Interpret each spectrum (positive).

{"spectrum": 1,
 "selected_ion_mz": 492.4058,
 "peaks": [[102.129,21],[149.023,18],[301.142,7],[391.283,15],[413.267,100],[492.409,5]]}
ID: Tentative composition C30H54NO4+. The call may need more than this one scan. Much of the strong signal is not assigned to this ion. RT 8.3 min.

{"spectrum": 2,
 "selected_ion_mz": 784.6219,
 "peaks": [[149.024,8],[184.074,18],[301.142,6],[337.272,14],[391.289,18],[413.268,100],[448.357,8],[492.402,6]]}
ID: A weak lead: PE 40:1, C45H88NO8P, [M+H-H2O]+. RT 8.3 min.
Fragment ions: 149.024 = C8H5O3+; 184.074 = C5H15NO4P+; 337.272 = C21H37O3+; 391.289 = C27H37NO+•; 448.357 = C24H51NO4P+; 492.402 = C30H54NO4+

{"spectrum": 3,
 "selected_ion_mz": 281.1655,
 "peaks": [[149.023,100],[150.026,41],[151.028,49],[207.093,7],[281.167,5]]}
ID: Tentative composition C16H23O4+. The selected precursor is its M+2 isotope peak. RT 8.3 min.

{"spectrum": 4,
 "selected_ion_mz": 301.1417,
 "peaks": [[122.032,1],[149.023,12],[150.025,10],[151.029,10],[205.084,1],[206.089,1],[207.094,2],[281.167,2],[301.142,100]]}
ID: Likely formula C16H22O4 ([M+Na]+, ion C16H22NaO4+). RT 8.3 min.

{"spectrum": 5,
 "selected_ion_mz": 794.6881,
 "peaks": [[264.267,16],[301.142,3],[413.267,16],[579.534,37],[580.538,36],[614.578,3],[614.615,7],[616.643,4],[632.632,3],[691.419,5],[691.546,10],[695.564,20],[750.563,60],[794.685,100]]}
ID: Tentative composition C48H92NO7+. RT 8.4 min.

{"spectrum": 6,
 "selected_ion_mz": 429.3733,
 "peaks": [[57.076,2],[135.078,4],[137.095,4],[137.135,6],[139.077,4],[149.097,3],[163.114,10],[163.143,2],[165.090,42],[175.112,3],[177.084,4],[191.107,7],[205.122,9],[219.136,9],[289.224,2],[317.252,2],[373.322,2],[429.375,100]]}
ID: Ion formula C29H49O2+; adduct and structure open. A better scan would help confirm this. RT 8.4 min.
Fragment ions: 149.097 = C10H13O+; 165.090 = C10H13O2+; 175.112 = C12H15O+; 191.107 = C12H15O2+; 205.122 = C13H17O2+; 429.375 = C29H49O2+ precursor

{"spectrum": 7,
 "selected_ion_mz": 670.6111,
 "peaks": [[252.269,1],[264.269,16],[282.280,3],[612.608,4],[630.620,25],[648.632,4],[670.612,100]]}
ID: A weak lead: Cer 42:2;O2, C42H81NO3, [M+Na]+. RT 8.4 min.
Fragment ions: 252.269 = C17H34N+; 264.269 = C18H34N+; 282.280 = C18H36NO+; 630.620 = C42H80NO2+; 670.612 = C42H81NNaO3+ precursor

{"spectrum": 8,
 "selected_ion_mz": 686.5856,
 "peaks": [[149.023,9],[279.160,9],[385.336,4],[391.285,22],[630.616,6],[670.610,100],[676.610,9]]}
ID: Ion formula C42H81KNO3+; adduct and structure open. This ion alone may not settle the call. RT 8.4 min.

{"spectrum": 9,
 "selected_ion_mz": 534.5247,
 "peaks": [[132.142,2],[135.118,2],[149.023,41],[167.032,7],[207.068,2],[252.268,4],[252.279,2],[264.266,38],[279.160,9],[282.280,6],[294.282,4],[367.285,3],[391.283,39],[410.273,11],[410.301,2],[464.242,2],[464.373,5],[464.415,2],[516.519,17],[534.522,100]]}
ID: Tentative composition C35H68NO2+. RT 8.5 min.

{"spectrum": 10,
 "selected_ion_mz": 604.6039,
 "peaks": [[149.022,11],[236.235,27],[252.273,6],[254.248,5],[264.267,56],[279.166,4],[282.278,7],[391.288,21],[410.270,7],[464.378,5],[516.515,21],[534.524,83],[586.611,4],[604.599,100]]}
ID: Tentative composition C40H78NO2+. A better scan would help confirm this. RT 8.5 min.
Fragment ions: 254.248 = C16H32NO+; 264.267 = C18H34N+; 282.278 = C18H36NO+; 516.515 = C35H66NO+; 534.524 = C35H68NO2+; 604.599 = C40H78NO2+ precursor

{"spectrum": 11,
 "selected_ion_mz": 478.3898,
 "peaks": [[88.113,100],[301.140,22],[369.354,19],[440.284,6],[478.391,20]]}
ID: Tentative composition C29H52NO4+. A better scan would help confirm this. RT 8.5 min.
Fragment ions: 88.113 = C5H14N+; 369.354 = C27H45+; 478.391 = C29H52NO4+ precursor

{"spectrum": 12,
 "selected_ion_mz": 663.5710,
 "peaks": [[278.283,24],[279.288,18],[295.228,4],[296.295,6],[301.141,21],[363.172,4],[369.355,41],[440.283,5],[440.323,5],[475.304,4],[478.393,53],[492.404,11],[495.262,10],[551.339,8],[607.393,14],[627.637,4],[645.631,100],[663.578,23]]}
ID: Tentative composition C45H75O3+. A better scan would help confirm this. Much of the strong signal is not assigned to this ion. RT 8.5 min.

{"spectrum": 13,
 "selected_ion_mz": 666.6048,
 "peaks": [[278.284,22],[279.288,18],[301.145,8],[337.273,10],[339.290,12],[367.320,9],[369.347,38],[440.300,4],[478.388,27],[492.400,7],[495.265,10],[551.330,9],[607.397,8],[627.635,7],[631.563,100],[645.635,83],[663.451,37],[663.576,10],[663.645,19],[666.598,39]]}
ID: Ion formula C41H80NO5+; adduct and structure open. RT 8.5 min.

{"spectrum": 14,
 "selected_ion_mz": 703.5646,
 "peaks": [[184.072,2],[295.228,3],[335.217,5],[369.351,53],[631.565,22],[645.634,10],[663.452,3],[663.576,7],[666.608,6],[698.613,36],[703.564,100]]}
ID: Likely the lipid CE 18:2;O2 (C45H76O4, [M+Na]+). This ion alone may not settle the call. RT 8.5 min.
Fragment ions: 295.228 = C18H31O3+; 335.217 = C18H32NaO4+; 703.564 = C45H76NaO4+ precursor

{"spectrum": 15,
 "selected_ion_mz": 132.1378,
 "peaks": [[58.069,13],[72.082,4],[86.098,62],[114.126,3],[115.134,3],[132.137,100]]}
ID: Tentative composition C7H18NO+. A better scan would help confirm this. RT 8.5 min.

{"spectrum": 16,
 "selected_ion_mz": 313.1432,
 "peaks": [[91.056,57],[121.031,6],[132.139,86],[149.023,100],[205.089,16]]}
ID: Tentative composition C19H21O4+. A better scan would help confirm this. RT 8.5 min.

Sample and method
Sample metadata: run type: pooled QC; method: QTOF positive mode
Study: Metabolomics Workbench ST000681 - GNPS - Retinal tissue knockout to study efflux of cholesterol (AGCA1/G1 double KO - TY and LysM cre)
